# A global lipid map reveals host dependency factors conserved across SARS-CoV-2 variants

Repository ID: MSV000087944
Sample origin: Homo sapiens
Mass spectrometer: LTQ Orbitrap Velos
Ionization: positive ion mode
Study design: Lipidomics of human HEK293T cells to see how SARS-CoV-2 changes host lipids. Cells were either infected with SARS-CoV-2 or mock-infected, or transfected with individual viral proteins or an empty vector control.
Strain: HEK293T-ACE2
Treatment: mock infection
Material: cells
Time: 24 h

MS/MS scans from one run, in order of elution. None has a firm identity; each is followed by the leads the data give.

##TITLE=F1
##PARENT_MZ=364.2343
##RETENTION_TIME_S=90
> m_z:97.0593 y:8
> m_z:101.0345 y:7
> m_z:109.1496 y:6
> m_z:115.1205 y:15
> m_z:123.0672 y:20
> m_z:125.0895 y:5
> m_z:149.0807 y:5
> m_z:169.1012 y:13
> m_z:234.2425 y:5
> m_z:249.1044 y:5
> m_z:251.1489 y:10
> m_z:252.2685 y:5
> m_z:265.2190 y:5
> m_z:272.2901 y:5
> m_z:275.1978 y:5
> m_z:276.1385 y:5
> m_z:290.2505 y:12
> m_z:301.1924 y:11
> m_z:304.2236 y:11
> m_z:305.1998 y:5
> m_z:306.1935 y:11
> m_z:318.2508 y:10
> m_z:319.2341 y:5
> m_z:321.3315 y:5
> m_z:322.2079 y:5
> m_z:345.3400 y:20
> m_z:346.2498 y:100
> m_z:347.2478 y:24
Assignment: Low-mass fragments fit 169.1012 C13H13+, 123.0672 C5H7N4+, 101.0345 C3H5N2O2+.

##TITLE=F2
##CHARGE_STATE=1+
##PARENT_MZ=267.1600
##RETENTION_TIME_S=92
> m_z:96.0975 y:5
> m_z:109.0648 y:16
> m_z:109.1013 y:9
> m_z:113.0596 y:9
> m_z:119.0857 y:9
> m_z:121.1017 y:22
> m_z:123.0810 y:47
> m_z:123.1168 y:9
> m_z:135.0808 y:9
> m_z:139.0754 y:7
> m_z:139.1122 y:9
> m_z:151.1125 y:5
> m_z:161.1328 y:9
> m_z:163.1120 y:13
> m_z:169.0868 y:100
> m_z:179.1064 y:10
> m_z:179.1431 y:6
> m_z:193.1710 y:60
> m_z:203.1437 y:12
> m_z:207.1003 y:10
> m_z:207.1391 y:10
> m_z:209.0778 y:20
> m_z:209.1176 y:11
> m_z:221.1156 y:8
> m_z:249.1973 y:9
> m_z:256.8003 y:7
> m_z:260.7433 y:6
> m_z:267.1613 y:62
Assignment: Ion C15H23O4+, likely [M+H]+ of C15H22O4; structure open.
Peaks:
  109.0648 C7H9O+ (C8H14O3 lost)
  109.1013 C8H13+ (C7H10O4 lost)
  113.0596 C6H9O2+ (C9H14O2 lost)
  119.0857 C9H11+ (C6H12O4 lost)
  121.1017 C9H13+ (C6H10O4 lost)
  123.0810 C8H11O+ (C7H12O3 lost)
  123.1168 C9H15+ (C6H8O4 lost)
  135.0808 C9H11O+ (C6H12O3 lost)
  139.0754 C8H11O2+ (C7H12O2 lost)
  139.1122 C9H15O+ (C6H8O3 lost)
  151.1125 C10H15O+ (C5H8O3 lost)
  161.1328 C12H17+ (C3H6O4 lost)
  163.1120 C11H15O+ (C4H8O3 lost)
  169.0868 C9H13O3+ (C6H10O lost)
  179.1431 C12H19O+ (C3H4O3 lost)
  203.1437 C14H19O+ (CH2O2 + H2O lost)
  207.1391 C13H19O2+ (C2H4O2 lost)
  209.1176 C12H17O3+ (C3H6O lost)
  267.1613 precursor

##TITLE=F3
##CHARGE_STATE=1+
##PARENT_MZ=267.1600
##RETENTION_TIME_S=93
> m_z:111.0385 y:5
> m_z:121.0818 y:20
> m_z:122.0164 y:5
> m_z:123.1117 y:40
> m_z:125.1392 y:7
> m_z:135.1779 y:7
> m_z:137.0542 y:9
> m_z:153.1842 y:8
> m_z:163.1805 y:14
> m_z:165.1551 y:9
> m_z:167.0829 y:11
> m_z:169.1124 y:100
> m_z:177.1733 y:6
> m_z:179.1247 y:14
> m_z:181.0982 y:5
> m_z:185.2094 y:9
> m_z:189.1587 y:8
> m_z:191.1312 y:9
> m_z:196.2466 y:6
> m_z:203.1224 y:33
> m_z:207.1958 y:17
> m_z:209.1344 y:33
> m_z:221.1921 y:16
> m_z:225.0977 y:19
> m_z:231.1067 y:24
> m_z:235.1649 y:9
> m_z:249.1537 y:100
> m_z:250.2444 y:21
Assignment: Best ion formula, uncertain: C15H23O4+. Much of the strong signal is not assigned to this ion.

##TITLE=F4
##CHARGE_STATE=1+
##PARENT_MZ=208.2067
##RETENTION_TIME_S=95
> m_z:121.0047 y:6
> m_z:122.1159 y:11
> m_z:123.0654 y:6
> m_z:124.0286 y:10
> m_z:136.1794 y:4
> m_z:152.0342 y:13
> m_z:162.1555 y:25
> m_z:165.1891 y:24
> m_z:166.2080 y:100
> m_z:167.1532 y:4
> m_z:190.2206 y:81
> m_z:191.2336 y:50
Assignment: Best ion formula, uncertain: C14H26N+. Much of the strong signal is not assigned to this ion.

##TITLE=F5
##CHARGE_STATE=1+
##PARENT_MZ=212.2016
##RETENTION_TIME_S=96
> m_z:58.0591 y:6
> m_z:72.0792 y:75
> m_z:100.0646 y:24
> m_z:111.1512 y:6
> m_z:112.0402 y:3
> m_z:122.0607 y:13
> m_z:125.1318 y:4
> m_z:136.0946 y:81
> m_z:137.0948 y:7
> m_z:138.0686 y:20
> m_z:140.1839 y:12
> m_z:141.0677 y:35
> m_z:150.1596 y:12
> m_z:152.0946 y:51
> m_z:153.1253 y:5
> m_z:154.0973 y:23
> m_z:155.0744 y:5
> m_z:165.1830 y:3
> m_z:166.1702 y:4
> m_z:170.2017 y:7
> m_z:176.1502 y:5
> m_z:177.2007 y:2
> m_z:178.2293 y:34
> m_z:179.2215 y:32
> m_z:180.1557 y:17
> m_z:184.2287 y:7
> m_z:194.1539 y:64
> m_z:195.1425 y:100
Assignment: Best ion formula, uncertain: C13H26NO+. Much of the strong signal is not assigned to this ion.

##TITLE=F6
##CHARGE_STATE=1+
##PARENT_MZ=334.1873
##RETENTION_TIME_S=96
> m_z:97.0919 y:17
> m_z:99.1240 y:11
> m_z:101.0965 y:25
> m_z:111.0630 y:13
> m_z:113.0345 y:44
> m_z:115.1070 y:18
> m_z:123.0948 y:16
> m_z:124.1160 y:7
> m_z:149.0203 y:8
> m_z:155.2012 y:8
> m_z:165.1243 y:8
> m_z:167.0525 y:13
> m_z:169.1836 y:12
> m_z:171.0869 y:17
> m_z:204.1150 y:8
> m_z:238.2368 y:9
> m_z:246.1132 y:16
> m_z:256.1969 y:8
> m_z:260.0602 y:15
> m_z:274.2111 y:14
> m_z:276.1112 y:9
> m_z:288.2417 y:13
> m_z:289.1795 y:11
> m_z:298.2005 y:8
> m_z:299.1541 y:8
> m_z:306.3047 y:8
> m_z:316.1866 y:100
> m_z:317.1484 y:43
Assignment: Low-mass fragments fit 165.1243 C6H17N2O3+, 113.0345 C4H5N2O2+, 101.0965 C6H13O+.

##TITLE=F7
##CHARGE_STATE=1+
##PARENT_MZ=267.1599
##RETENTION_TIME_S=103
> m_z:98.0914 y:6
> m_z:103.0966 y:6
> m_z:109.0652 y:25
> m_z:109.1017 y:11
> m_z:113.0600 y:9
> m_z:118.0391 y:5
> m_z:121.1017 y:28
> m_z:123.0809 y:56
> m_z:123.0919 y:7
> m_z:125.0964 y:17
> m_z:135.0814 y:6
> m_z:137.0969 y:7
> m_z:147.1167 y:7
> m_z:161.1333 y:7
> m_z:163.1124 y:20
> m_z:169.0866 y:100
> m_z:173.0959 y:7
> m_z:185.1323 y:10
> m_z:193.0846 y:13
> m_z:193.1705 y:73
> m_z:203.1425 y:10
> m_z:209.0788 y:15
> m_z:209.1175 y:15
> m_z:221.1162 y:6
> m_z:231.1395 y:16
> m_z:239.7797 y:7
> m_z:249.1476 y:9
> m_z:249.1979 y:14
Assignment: Ion C15H23O4+, likely [M+H]+ of C15H22O4; structure open.
Peaks:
  109.0652 C7H9O+ (C8H14O3 lost)
  109.1017 C8H13+ (C7H10O4 lost)
  113.0600 C6H9O2+ (C9H14O2 lost)
  121.1017 C9H13+ (C6H10O4 lost)
  123.0809 C8H11O+ (C7H12O3 lost)
  125.0964 C8H13O+ (C7H10O3 lost)
  135.0814 C9H11O+ (C6H12O3 lost)
  137.0969 C9H13O+ (C6H10O3 lost)
  147.1167 C11H15+ (C4H8O4 lost)
  161.1333 C12H17+ (C3H6O4 lost)
  163.1124 C11H15O+ (C4H8O3 lost)
  169.0866 C9H13O3+ (C6H10O lost)
  173.0959 C12H13O+ (C3H10O3 lost)
  185.1323 C14H17+ (CH6O4 lost)
  209.1175 C12H17O3+ (C3H6O lost)
  231.1395 C15H19O2+ (2 H2O lost)

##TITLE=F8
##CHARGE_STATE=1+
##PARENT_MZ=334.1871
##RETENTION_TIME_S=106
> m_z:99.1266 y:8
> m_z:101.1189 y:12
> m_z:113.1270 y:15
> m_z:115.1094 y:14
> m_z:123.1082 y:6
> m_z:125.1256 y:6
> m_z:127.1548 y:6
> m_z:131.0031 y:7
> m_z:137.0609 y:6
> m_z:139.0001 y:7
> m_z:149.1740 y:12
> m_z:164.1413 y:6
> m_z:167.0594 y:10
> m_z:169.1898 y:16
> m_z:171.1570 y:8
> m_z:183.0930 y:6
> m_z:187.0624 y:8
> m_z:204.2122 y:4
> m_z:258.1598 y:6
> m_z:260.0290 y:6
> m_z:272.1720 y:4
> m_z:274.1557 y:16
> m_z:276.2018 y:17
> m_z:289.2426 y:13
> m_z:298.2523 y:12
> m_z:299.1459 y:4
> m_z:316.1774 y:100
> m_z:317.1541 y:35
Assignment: Mass differences fit H2O to 316.1774.

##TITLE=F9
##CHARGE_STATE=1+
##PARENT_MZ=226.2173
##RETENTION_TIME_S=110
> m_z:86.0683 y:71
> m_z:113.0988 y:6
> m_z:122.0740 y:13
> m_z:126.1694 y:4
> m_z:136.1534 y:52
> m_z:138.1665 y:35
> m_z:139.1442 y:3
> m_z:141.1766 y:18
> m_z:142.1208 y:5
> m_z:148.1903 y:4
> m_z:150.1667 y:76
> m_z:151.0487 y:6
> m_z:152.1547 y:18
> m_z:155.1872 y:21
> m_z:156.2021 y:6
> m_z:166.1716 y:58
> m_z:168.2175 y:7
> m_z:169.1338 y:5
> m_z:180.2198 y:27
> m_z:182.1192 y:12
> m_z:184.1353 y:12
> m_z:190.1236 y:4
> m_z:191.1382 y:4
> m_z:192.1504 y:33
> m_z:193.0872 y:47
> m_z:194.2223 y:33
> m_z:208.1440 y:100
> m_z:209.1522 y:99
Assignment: Best ion formula, uncertain: C14H28NO+. A better scan would help confirm this. Much of the strong signal is not assigned to this ion.

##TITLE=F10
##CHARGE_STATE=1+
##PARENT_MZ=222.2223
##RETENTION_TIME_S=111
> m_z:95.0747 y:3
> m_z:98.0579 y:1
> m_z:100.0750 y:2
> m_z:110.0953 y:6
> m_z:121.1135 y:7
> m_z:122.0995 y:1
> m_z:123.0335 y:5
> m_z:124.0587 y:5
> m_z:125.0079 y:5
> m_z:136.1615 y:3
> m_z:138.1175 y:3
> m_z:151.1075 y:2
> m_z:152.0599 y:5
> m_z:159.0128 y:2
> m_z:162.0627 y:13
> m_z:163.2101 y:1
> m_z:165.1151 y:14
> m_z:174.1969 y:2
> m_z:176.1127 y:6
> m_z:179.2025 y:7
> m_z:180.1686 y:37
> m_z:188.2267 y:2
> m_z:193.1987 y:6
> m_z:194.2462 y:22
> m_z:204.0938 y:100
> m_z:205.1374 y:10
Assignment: Best ion formula, uncertain: C15H28N+. Much of the strong signal is not assigned to this ion.

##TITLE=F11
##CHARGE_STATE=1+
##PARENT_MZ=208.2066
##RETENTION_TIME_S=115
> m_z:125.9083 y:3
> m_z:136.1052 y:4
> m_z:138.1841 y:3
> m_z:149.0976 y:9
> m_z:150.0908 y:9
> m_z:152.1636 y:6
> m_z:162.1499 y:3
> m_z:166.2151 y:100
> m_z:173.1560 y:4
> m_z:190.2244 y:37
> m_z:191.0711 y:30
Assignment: Best ion formula, uncertain: C14H26N+. Much of the strong signal is not assigned to this ion.

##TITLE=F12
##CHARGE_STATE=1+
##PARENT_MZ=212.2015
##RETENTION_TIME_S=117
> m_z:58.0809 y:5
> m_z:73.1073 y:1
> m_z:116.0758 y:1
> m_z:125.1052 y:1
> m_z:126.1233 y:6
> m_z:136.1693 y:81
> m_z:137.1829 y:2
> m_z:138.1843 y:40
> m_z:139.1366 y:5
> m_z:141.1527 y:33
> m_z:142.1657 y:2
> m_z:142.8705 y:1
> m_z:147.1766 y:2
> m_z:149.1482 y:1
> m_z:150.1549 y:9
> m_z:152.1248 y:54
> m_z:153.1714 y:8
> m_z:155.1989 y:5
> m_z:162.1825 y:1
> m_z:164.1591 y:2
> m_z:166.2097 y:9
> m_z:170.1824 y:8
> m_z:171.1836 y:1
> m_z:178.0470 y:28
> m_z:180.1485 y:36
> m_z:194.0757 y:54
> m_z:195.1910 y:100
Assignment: Best ion formula, uncertain: C13H26NO+. Much of the strong signal is not assigned to this ion.

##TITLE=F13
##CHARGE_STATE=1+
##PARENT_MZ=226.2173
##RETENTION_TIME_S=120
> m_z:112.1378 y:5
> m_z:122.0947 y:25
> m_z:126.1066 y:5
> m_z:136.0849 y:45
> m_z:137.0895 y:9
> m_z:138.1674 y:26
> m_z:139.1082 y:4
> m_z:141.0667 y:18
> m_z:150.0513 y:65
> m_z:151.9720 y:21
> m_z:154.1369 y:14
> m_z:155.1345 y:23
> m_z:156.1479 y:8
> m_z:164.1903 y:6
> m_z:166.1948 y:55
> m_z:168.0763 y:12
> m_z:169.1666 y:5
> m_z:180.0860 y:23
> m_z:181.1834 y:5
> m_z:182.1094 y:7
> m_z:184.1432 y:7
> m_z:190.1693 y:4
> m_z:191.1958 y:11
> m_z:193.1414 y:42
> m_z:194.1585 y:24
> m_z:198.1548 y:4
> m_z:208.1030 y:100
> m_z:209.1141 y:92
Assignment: Best ion formula, uncertain: C14H28NO+. A better scan would help confirm this. Much of the strong signal is not assigned to this ion.

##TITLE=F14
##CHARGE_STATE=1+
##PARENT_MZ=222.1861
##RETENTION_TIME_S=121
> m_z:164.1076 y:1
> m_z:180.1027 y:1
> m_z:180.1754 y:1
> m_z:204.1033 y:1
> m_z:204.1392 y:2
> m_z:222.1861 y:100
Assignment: Best ion formula, uncertain: C14H24NO+.

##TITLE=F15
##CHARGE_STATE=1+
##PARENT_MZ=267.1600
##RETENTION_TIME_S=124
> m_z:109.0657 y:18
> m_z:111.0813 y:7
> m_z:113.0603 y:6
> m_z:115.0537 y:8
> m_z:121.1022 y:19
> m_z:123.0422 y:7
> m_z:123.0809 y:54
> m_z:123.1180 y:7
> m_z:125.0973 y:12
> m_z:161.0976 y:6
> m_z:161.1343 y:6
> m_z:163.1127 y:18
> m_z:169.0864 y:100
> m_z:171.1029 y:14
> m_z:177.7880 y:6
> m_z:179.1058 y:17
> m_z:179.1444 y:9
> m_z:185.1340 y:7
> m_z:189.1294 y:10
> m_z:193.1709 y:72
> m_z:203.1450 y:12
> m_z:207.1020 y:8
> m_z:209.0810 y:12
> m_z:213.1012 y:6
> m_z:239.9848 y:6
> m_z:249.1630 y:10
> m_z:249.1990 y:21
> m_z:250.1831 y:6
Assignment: Ion C15H23O4+, likely [M+H]+ of C15H22O4; structure open.
Peaks:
  109.0657 C7H9O+ (C8H14O3 lost)
  111.0813 C7H11O+ (C8H12O3 lost)
  113.0603 C6H9O2+ (C9H14O2 lost)
  121.1022 C9H13+ (C6H10O4 lost)
  123.0809 C8H11O+ (C7H12O3 lost)
  123.1180 C9H15+ (C6H8O4 lost)
  125.0973 C8H13O+ (C7H10O3 lost)
  161.0976 C11H13O+ (C4H10O3 lost)
  163.1127 C11H15O+ (C4H8O3 lost)
  169.0864 C9H13O3+ (C6H10O lost)
  171.1029 C9H15O3+ (C6H8O lost)
  179.1444 C12H19O+ (C3H4O3 lost)
  185.1340 C14H17+ (CH6O4 lost)
  207.1020 C12H15O3+ (C3H8O lost)
  209.0810 C11H13O4+ (C4H10 lost)

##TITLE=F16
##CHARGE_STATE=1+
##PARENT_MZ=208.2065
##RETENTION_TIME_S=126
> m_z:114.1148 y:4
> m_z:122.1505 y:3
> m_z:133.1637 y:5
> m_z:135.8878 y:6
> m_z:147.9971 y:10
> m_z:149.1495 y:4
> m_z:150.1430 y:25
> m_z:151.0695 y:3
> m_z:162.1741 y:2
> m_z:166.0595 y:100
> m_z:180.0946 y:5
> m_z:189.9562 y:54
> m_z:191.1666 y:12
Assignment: Best ion formula, uncertain: C14H26N+. Much of the strong signal is not assigned to this ion.

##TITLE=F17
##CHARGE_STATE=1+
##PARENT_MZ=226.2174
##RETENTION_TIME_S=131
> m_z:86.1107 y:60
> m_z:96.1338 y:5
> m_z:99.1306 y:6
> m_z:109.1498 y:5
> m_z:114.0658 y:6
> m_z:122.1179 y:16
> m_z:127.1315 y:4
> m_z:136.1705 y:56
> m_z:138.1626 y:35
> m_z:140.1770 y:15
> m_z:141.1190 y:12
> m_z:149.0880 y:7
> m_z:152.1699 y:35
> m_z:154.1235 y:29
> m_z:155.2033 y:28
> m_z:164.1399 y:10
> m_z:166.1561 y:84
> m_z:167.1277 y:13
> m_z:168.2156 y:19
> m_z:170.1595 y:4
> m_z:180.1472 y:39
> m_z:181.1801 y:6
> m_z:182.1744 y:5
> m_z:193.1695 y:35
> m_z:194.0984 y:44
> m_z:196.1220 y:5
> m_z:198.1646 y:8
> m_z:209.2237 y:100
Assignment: Low-mass fragments fit 154.1235 C9H16NO+.

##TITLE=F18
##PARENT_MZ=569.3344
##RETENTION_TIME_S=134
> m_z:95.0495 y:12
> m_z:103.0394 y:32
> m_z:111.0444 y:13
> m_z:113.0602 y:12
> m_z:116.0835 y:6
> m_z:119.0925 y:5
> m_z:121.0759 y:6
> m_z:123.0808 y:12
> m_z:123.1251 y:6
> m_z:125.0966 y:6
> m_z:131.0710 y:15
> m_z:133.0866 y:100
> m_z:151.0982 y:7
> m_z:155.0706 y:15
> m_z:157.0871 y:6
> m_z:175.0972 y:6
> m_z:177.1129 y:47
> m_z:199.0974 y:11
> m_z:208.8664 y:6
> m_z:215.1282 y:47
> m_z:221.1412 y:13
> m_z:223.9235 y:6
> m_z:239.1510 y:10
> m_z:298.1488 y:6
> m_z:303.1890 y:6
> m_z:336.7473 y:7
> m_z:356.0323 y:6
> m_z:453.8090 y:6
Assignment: Low-mass fragments fit 157.0871 C8H13O3+, 133.0866 C6H13O3+, 131.0710 C6H11O3+, 125.0966 C8H13O+, 123.0808 C8H11O+, 121.0759 C7H9N2+, 113.0602 C6H9O2+, 111.0444 C6H7O2+, 103.0394 C4H7O3+, 95.0495 C6H7O+. Possible markers: 133.0866 (polyethylene glycol unit).

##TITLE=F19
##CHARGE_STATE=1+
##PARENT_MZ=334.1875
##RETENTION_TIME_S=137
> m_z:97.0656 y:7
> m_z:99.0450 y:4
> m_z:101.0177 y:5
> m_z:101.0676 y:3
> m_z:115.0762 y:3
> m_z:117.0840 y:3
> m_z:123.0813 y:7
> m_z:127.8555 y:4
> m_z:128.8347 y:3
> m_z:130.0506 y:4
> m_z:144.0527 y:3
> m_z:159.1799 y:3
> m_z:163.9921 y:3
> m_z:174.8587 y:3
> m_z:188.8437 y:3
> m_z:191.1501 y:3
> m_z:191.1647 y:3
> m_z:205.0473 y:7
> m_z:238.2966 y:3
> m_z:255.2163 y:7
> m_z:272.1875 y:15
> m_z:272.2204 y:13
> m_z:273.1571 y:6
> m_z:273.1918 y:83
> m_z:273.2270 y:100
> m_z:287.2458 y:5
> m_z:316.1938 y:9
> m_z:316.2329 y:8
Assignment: Low-mass fragments fit 123.0813 C8H11O+, 97.0656 C6H9O+.
